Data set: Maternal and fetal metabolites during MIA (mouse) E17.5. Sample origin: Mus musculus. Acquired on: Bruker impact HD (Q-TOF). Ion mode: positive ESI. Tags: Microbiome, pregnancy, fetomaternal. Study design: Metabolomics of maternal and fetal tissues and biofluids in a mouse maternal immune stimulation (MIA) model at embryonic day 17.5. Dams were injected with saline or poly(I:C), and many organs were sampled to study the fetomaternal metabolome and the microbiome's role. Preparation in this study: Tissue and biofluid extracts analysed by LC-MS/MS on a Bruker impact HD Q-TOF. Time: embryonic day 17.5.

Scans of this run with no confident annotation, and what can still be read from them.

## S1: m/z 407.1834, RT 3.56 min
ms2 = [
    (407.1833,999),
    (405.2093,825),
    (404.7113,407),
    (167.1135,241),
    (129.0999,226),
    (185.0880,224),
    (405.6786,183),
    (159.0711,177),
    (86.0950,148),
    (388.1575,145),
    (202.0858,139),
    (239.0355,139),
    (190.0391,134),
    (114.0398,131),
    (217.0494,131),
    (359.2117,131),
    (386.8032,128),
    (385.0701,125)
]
Fragments with one fitting formula: 86.0950 C5H12N+. No confident formula. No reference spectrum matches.

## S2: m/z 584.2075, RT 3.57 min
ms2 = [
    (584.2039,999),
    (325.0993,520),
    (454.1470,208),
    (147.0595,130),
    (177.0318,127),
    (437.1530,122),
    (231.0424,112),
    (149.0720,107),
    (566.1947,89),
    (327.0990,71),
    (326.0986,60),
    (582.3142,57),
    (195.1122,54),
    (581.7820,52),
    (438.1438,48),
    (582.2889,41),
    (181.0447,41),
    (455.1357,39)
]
Losses from the precursor: H2O to 566.1947. No confident formula. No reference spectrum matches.

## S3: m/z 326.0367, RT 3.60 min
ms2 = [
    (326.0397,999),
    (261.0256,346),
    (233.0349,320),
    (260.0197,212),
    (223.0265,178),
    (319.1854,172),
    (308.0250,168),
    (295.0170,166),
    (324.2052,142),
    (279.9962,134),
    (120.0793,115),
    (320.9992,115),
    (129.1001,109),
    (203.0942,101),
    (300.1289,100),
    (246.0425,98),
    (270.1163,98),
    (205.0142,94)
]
Losses from the precursor: H2O to 308.0250. Fragments with one fitting formula: 120.0793 C8H10N+. No confident formula. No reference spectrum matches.

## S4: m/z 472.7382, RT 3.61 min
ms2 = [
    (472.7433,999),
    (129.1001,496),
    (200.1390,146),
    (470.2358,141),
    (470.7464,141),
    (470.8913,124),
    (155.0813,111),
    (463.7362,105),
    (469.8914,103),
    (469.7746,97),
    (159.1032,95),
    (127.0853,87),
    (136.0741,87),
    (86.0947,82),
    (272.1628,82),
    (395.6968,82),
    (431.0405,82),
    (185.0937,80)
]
No confident formula. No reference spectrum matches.

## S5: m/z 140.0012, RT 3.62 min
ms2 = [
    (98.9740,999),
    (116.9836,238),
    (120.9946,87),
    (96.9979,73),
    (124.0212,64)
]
Reads as inorganic or metal-containing ion. (p = 0.80)

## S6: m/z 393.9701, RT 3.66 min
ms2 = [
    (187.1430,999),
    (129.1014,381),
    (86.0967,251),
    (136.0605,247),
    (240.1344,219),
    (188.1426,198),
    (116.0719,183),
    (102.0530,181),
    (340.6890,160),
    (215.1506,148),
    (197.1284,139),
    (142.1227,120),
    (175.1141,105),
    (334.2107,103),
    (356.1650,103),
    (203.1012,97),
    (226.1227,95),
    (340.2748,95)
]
Fragments with one fitting formula: 142.1227 C8H16NO+, 86.0967 C5H12N+. No confident formula. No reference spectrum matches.

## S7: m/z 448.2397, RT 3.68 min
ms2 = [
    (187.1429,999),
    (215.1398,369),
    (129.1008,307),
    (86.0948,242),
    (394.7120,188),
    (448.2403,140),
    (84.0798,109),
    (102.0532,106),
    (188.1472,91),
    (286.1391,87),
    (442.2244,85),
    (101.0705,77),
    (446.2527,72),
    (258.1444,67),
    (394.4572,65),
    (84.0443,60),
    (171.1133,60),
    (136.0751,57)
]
Fragments with one fitting formula: 136.0751 C8H10NO+, 101.0705 C4H9N2O+, 84.0798 C5H10N+, 84.0443 C4H6NO+. No confident formula. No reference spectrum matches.

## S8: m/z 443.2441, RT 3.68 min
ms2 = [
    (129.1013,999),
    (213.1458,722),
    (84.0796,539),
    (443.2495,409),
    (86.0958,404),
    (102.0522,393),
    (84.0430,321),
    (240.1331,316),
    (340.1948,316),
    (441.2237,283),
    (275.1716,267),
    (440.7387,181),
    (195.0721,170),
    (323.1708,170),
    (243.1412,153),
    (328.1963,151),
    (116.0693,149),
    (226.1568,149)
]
Fragments with one fitting formula: 116.0693 C5H10NO2+, 86.0958 C5H12N+, 84.0796 C5H10N+, 84.0430 C4H6NO+. No confident formula. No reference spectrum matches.

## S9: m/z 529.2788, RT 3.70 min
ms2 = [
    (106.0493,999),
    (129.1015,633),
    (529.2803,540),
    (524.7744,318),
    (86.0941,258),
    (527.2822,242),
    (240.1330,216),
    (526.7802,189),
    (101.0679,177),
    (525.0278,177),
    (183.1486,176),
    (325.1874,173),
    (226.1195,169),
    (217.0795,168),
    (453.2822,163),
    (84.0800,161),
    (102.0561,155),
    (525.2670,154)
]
Fragments with one fitting formula: 106.0493 C3H8NO3+, 84.0800 C5H10N+. No confident formula. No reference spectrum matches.

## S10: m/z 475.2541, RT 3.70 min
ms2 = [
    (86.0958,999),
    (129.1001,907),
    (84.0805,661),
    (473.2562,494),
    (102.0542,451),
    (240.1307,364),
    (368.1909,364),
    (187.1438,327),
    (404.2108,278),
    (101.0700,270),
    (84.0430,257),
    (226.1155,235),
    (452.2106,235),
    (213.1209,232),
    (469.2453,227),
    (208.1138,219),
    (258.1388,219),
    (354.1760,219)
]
Fragments with one fitting formula: 102.0542 C4H8NO2+, 101.0700 C4H9N2O+, 86.0958 C5H12N+, 84.0805 C5H10N+, 84.0430 C4H6NO+. No confident formula. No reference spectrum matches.

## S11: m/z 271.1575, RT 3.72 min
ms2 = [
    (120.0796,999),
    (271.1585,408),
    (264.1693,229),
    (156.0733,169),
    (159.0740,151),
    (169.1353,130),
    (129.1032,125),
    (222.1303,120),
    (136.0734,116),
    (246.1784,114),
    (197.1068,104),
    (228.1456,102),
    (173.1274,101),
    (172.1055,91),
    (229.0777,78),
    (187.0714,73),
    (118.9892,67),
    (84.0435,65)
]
Fragments with one fitting formula: 120.0796 C8H10N+, 84.0435 C4H6NO+. No confident formula. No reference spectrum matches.

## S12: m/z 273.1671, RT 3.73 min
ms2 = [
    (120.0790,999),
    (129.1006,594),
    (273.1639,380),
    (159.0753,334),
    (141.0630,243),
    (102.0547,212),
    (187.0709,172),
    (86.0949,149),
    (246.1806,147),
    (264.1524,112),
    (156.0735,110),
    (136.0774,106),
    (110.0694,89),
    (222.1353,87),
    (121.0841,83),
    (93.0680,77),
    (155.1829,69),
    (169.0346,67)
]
No confident formula. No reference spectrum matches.

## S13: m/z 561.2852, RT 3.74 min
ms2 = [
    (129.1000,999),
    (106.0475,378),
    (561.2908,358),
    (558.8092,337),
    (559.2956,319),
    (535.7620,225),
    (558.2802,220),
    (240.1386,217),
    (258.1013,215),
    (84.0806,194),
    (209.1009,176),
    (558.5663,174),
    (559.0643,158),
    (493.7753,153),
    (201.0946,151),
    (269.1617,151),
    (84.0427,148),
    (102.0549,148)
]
Fragments with one fitting formula: 102.0549 C4H8NO2+, 84.0806 C5H10N+. No confident formula. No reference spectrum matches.

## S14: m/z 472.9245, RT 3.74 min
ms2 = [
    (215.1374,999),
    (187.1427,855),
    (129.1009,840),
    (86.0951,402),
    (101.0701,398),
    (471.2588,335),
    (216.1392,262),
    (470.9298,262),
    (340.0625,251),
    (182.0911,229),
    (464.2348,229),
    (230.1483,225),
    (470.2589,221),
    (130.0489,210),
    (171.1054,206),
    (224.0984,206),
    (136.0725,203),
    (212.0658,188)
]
Fragments with one fitting formula: 130.0489 C5H8NO3+, 101.0701 C4H9N2O+, 86.0951 C5H12N+. No confident formula. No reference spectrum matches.

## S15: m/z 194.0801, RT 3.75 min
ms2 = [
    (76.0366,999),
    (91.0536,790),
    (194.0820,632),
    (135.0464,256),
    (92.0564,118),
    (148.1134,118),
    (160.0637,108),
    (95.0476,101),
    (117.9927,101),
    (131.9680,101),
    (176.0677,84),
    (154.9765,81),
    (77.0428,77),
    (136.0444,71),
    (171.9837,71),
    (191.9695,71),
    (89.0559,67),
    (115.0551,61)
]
Fragments with one fitting formula: 91.0536 C7H7+. No confident formula. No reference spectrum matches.
